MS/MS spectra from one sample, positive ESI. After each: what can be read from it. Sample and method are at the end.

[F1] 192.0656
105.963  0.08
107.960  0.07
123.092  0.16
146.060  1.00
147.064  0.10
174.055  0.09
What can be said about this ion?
Tentatively 5-hydroxyindole-3-acetic acid, O=C(O)Cc1c[nH]c2ccc(O)cc12 (C10H9NO3, [M+H]+). Observed at 126 s.
Fragment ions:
- 174.055 C10H8NO2+ loss of H2O
- 146.060 C9H8NO+ loss of CH2O2
Ranked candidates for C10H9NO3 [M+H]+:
- 5-hydroxyindole-3-acetic acid, O=C(O)Cc1c[nH]c2ccc(O)cc12 54%
- (2-oxo-2,3-dihydro-1H-indol-3-yl)acetic acid, O=C(O)CC1C(O)=Nc2ccccc21 7%
- other 39%

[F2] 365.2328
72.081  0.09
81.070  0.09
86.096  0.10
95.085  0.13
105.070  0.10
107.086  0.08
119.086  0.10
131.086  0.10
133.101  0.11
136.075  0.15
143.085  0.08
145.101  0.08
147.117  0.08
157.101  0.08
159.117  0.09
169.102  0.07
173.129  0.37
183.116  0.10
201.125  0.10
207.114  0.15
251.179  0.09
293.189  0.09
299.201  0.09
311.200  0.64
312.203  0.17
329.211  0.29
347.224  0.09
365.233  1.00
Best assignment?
Precursor loses H2O to 347.224, 2 H2O to 329.211, 3 H2O to 311.200. By mass alone: 169.102 C13H13+, 159.117 C12H15+, 157.101 C12H13+, 147.117 C11H15+, 145.101 C11H13+, 143.085 C11H11+, 133.101 C10H13+, 131.086 C10H11+, 119.086 C9H11+, 107.086 C8H11+, 105.070 C8H9+, 95.085 C7H11+, 86.096 C5H12N+, 81.070 C6H9+, 72.081 C4H10N+. Commonly read as 86.096 (leucine or isoleucine immonium), though other structures fit. Observed at 127 s.

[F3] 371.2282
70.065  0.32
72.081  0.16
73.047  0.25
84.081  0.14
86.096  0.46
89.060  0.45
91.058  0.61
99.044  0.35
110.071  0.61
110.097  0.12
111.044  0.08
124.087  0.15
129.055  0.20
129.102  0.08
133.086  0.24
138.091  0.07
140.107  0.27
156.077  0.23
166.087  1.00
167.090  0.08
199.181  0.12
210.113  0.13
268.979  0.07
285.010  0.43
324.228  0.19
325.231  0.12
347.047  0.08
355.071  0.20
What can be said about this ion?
By mass alone: 110.097 C7H12N+, 89.060 C4H9O2+, 86.096 C5H12N+, 84.081 C5H10N+, 72.081 C4H10N+, 70.065 C4H8N+. Commonly read as 89.060 (polyethylene glycol unit), 86.096 (leucine or isoleucine immonium), 70.065 (proline immonium), though other structures fit. Observed at 128 s.

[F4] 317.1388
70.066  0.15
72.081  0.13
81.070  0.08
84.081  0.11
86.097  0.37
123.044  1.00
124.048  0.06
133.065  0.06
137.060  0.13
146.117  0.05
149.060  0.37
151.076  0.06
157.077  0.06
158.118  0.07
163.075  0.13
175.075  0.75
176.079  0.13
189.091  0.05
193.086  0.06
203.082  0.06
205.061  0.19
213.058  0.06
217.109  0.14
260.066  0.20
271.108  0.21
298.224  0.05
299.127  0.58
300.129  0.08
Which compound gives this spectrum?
By mass alone: 86.097 C5H12N+, 84.081 C5H10N+, 81.070 C6H9+, 72.081 C4H10N+, 70.066 C4H8N+. Commonly read as 86.097 (leucine or isoleucine immonium), though other structures fit. Formula candidates: C12H22N4O4P+ 0.10. Observed at 128 s.

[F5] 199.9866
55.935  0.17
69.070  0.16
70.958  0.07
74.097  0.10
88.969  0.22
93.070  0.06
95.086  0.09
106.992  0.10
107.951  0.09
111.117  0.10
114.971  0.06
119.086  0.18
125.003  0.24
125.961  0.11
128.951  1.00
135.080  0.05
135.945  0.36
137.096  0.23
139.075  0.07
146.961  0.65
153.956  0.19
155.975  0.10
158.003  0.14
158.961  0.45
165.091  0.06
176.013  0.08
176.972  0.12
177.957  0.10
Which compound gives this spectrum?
Likely inorganic or metal-containing ion. Observed at 128 s.

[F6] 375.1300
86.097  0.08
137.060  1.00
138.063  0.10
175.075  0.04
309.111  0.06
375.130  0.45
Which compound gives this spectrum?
Tentatively Vitamin B2 aldehyde, Cc1cc2nc3c(=O)[nH]c(=O)nc-3n(CC(O)C(O)C(O)C=O)c2cc1C or a related isomer (C17H18N4O6, [M+H]+). A better scan would help confirm this. Observed at 129 s.
Fragment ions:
- 375.130 C17H19N4O6+ (precursor)
- 175.075 C11H11O2+
- 137.060 C8H9O2+
- 86.097 C5H12N+
Ranked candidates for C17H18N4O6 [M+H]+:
- Vitamin B2 aldehyde, Cc1cc2nc3c(=O)[nH]c(=O)nc-3n(CC(O)C(O)C(O)C=O)c2cc1C 33%
- Cc1cc2nc3c(=O)[nH]c(=O)nc-3n(CC3OC(O)C(O)C3O)c2cc1C 11%
- Cc1cc2nc3c(=O)[nH]c(=O)nc-3n(C3OCC(O)C(O)C3O)c2cc1C 3%
- other 53%

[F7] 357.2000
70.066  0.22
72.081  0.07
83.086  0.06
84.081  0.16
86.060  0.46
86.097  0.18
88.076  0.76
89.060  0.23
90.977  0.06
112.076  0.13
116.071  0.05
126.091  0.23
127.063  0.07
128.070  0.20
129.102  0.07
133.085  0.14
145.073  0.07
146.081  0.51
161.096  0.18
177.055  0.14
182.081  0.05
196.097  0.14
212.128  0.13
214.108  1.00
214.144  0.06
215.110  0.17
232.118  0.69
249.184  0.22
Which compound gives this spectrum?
By mass alone: 146.081 C6H12NO3+, 116.071 C5H10NO2+, 89.060 C4H9O2+, 88.076 C4H10NO+, 86.097 C5H12N+, 86.060 C4H8NO+, 84.081 C5H10N+, 83.086 C6H11+, 72.081 C4H10N+, 70.066 C4H8N+. Commonly read as 89.060 (polyethylene glycol unit), 86.097 (leucine or isoleucine immonium), 84.081 (lysine or pipecolate immonium), though other structures fit. Formula candidates: C17H29N2O6+ 0.09. Observed at 129 s.

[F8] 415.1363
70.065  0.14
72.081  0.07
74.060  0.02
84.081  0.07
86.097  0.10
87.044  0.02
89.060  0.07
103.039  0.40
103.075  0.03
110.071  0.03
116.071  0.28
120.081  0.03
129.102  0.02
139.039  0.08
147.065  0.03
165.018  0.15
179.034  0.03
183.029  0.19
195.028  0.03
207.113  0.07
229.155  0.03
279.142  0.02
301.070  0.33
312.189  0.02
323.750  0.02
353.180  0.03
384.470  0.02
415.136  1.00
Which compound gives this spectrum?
By mass alone: 120.081 C8H10N+, 116.071 C5H10NO2+, 103.039 C4H7O3+, 89.060 C4H9O2+, 86.097 C5H12N+, 84.081 C5H10N+, 74.060 C3H8NO+, 72.081 C4H10N+, 70.065 C4H8N+. Commonly read as 89.060 (polyethylene glycol unit), 86.097 (leucine or isoleucine immonium), 84.081 (lysine or pipecolate immonium), though other structures fit. Formula candidates: C17H23N2O10+ 0.17. Observed at 129 s.

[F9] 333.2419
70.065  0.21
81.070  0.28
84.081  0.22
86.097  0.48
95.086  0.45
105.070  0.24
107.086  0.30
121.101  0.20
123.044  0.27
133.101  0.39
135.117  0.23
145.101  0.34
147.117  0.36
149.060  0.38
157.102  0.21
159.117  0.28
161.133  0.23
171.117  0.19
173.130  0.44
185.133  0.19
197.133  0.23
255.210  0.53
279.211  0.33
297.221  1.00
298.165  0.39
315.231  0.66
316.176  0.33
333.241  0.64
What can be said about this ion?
Precursor loses H2O to 315.231, 2 H2O to 297.221, 3 H2O to 279.211. By mass alone: 171.117 C13H15+, 161.133 C12H17+, 159.117 C12H15+, 157.102 C12H13+, 147.117 C11H15+, 145.101 C11H13+, 135.117 C10H15+, 133.101 C10H13+, 121.101 C9H13+, 107.086 C8H11+, 105.070 C8H9+, 95.086 C7H11+, 86.097 C5H12N+, 84.081 C5H10N+, 81.070 C6H9+, 70.065 C4H8N+. Commonly read as 86.097 (leucine or isoleucine immonium), 84.081 (lysine or pipecolate immonium), 70.065 (proline immonium), though other structures fit. Observed at 129 s.

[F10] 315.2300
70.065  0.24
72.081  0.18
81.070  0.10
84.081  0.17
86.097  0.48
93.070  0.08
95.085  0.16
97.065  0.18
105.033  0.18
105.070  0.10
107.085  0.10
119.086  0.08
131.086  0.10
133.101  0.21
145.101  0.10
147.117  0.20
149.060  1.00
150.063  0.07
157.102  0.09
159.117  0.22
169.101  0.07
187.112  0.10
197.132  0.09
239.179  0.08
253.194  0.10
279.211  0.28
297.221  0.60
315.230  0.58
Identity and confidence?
Precursor loses H2O to 297.221, 2 H2O to 279.211. By mass alone: 169.101 C13H13+, 159.117 C12H15+, 147.117 C11H15+, 145.101 C11H13+, 133.101 C10H13+, 131.086 C10H11+, 119.086 C9H11+, 107.085 C8H11+, 105.070 C8H9+, 95.085 C7H11+, 93.070 C7H9+, 86.097 C5H12N+, 84.081 C5H10N+, 81.070 C6H9+, 72.081 C4H10N+, 70.065 C4H8N+. Commonly read as 86.097 (leucine or isoleucine immonium), 84.081 (lysine or pipecolate immonium), 70.065 (proline immonium), though other structures fit. Observed at 130 s.

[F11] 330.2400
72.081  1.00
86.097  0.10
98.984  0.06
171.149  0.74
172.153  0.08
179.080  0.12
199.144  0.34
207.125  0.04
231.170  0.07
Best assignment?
C16H32N3O4+; most likely C16H31N3O4 as [M+H]+. No structure assigned. Observed at 130 s.
Fragment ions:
- 231.170 C11H23N2O3+ loss of C5H9NO
- 199.144 C10H19N2O2+
- 179.080 C9H11N2O2+
- 171.149 C9H19N2O+
- 86.097 C5H12N+
- 72.081 C4H10N+
Ranked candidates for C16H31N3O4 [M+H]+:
- Val-Val-Leu, CC(C)CC(NC(=O)C(NC(=O)C(N)C(C)C)C(C)C)C(=O)O 29%
- Val-Val-Ile, CCC(C)C(NC(=O)C(NC(=O)C(N)C(C)C)C(C)C)C(=O)O 18%
- other 53%

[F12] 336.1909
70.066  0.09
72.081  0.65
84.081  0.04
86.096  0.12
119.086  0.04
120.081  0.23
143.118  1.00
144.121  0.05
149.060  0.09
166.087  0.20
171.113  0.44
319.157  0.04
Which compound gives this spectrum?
Tentatively Ala-Val-Phe, CC(N)C(=O)NC(C(=O)NC(Cc1ccccc1)C(=O)O)C(C)C or a related isomer (C17H25N3O4, [M+H]+). Class: Polypeptides. Observed at 131 s.
Fragment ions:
- 171.113 C8H15N2O2+
- 166.087 C9H12NO2+
- 149.060 C9H9O2+
- 143.118 C7H15N2O+
- 120.081 C8H10N+
- 119.086 C9H11+
- 86.096 C5H12N+
- 84.081 C5H10N+
- 72.081 C4H10N+
- 70.066 C4H8N+
Ranked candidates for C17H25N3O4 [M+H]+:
- Ala-Val-Phe, CC(N)C(=O)NC(C(=O)NC(Cc1ccccc1)C(=O)O)C(C)C 25%
- Val-Ala-Phe, CC(NC(=O)C(N)C(C)C)C(=O)NC(Cc1ccccc1)C(=O)O 7%
- other 68%

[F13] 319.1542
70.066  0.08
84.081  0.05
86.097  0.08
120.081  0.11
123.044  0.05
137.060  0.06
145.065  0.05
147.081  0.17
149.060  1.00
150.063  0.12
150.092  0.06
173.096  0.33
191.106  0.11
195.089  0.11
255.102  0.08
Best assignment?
Precursor loses C6H10O4 to 173.096. By mass alone: 150.092 C9H12NO+, 120.081 C8H10N+, 86.097 C5H12N+, 84.081 C5H10N+, 70.066 C4H8N+. Observed at 132 s.

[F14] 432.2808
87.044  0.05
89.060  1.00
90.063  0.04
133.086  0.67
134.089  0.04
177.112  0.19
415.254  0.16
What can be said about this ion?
Likely Nonaethylene glycol, OCCOCCOCCOCCOCCOCCOCCOCCOCCO (C18H38O10, [M+NH4]+). Observed at 133 s.
Fragment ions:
- 415.254 C18H39O10+ loss of NH3
- 177.112 C8H17O4+
- 133.086 C6H13O3+
- 89.060 C4H9O2+
- 87.044 C4H7O2+
Ranked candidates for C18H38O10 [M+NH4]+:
- Nonaethylene glycol, OCCOCCOCCOCCOCCOCCOCCOCCOCCO 88%
- other 12%

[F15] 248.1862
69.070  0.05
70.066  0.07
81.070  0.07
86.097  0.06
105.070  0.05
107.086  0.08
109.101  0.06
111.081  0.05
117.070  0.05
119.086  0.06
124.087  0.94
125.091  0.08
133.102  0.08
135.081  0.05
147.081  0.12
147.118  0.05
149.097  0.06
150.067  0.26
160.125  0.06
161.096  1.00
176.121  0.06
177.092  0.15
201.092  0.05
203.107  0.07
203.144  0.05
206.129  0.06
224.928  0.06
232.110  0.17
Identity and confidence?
By mass alone: 86.097 C5H12N+, 70.066 C4H8N+, 69.070 C5H9+. Formula candidates: C12H26NO4+ 0.18. Observed at 133 s.

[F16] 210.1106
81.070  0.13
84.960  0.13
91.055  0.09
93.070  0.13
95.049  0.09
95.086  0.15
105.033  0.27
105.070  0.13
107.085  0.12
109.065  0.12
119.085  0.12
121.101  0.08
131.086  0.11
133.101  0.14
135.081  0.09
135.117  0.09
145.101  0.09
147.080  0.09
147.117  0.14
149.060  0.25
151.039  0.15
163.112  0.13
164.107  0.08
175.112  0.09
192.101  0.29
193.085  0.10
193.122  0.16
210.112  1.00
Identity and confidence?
C11H16NO3+; most likely C11H15NO3 as [M+H]+. No structure assigned. A better scan would help confirm this. Observed at 133 s.
Fragment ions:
- 210.112 C11H16NO3+ (precursor)
- 193.085 C11H13O3+ loss of NH3
- 192.101 C11H14NO2+ loss of H2O
- 164.107 C10H14NO+ loss of CH2O2
- 151.039 C8H7O3+ loss of C3H9N
- 149.060 C9H9O2+ loss of C2H7NO
- 147.080 C10H11O+ loss of CH5NO2
- 135.117 C10H15+ loss of CHNO3
- 135.081 C9H11O+ loss of C2H5NO2
- 133.101 C10H13+ loss of CH3NO3
- 131.086 C10H11+ loss of CH5NO3
- 121.101 C9H13+ loss of C2H3NO3
- 119.085 C9H11+ loss of C2H5NO3
- 109.065 C7H9O+
- 107.085 C8H11+
- 105.070 C8H9+
- 105.033 C7H5O+
- 95.086 C7H11+
- 95.049 C6H7O+
- 93.070 C7H9+
- 91.055 C7H7+
- 81.070 C6H9+
Ranked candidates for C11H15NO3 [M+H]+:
- N,N-bis(2-hydroxyethyl)benzamide, O=C(c1ccccc1)N(CCO)CCO 47%
- other 53%

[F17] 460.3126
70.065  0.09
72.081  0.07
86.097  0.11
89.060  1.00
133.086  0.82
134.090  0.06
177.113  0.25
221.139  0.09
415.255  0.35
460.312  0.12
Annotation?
C20H46NO10+; most likely C20H42O10 as [M+NH4]+. No structure assigned. Class: Organooxygen compounds. Observed at 133 s.
Fragment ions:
- 460.312 C20H46NO10+ (precursor)
- 415.255 C18H39O10+ loss of C2H7N
- 221.139 C10H21O5+
- 177.113 C8H17O4+
- 133.086 C6H13O3+
- 89.060 C4H9O2+
Ranked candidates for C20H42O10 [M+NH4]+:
- PEG-10EO, CCOCCOCCOCCOCCOCCOCCOCCOCCOCCO 30%
- OCCOCCOCCOCCOCCCCOCCOCCOCCOCCO 28%
- other 42%

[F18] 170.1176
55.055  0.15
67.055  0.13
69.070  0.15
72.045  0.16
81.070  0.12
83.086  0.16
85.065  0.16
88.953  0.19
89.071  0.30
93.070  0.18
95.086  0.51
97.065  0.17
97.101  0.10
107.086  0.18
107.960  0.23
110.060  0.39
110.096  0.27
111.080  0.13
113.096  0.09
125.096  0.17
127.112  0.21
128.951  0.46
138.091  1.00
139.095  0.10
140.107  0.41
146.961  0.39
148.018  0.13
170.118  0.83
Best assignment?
C9H16NO2+; most likely C9H15NO2 as [M+H]+. No structure assigned. Observed at 134 s.
Fragment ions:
- 170.118 C9H16NO2+ (precursor)
- 140.107 C8H14NO+ loss of CH2O
- 138.091 C8H12NO+ loss of CH4O
- 127.112 C8H15O+ loss of HNCO
- 125.096 C8H13O+ loss of CH3NO
- 113.096 C7H13O+ loss of C2H3NO
- 111.080 C7H11O+ loss of C2H5NO
- 110.096 C7H12N+ loss of C2H4O2
- 110.060 C6H8NO+ loss of C3H8O
- 107.086 C8H11+ loss of CH5NO2
- 97.101 C7H13+ loss of C2H3NO2
- 97.065 C6H9O+ loss of C3H7NO
- 95.086 C7H11+ loss of C2H5NO2
- 93.070 C7H9+ loss of C2H7NO2
- 85.065 C5H9O+ loss of C4H7NO
- 83.086 C6H11+ loss of C3H5NO2
- 81.070 C6H9+ loss of C3H7NO2
- 72.045 C3H6NO+ loss of C6H10O
- 69.070 C5H9+
- 67.055 C5H7+
- 55.055 C4H7+

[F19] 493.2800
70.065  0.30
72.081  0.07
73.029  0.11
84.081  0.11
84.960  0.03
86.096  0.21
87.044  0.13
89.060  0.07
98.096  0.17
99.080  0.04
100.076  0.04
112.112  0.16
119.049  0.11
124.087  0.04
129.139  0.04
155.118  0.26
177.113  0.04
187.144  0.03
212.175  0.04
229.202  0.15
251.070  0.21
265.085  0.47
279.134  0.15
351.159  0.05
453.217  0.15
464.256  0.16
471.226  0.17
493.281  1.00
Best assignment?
Ion formula probably C28H37N4O4+. Observed at 134 s.
Fragment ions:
- 493.281 C28H37N4O4+ (precursor)
- 464.256 C27H34N3O4+ loss of CH3N
- 351.159 C22H23O4+
- 279.134 C14H19N2O4+
- 265.085 C17H13O3+
- 251.070 C16H11O3+
- 229.202 C11H25N4O+
- 212.175 C11H22N3O+
- 187.144 C9H19N2O2+
- 155.118 C8H15N2O+
- 129.139 C7H17N2+
- 124.087 C6H10N3+
- 119.049 C8H7O+
- 112.112 C7H14N+
- 100.076 C5H10NO+
- 99.080 C6H11O+
- 98.096 C6H12N+
- 87.044 C4H7O2+
- 86.096 C5H12N+
- 84.081 C5H10N+
- 73.029 C3H5O2+
- 72.081 C4H10N+
- 70.065 C4H8N+
Ranked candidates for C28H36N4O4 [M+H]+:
- O=C1C2c3cc(ccc3OC2c2ccc(O)cc2)C2CC(O)=NCCCN1CCCCNCCCN2 39%
- other 61%

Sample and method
Organism or sample type: Rattus norvegicus
Acquired on: Q Exactive
This injection: material: feces
Dataset: ONR RatStudy
Tags: Sleep Deprivation
Repository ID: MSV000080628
